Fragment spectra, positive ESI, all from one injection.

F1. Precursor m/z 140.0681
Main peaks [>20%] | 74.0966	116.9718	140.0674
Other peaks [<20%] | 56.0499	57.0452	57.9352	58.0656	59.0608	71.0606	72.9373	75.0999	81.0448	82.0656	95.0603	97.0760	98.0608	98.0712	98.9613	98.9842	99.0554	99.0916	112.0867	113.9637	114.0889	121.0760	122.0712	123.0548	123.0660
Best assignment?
Best ion formula, uncertain: C5H11NNaO2+. Another ion of the same compound would help confirm this. It comes off at 710 s.

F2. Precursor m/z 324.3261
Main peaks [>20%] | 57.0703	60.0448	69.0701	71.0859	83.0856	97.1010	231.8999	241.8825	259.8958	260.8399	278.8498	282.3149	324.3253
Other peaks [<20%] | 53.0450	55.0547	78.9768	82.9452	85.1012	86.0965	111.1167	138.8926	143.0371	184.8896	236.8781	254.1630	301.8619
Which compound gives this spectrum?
Precursor loses C2H2O to 282.3149. Best ion formula, uncertain: C21H42NO+. A better scan would help confirm this. (p = 0.82). It comes off at 711 s.

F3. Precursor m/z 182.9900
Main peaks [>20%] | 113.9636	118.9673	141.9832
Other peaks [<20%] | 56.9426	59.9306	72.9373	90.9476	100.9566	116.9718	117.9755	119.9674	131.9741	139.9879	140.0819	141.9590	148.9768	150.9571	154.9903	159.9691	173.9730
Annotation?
Likely inorganic or metal-containing ion. (p = 0.80). It comes off at 711 s.

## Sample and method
Species: Escherichia coli
Mass spectrometer: Q Exactive
Preparation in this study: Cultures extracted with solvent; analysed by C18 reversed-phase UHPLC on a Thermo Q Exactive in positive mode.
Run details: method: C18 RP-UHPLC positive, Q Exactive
Title: cheese cultures - Jan 2018
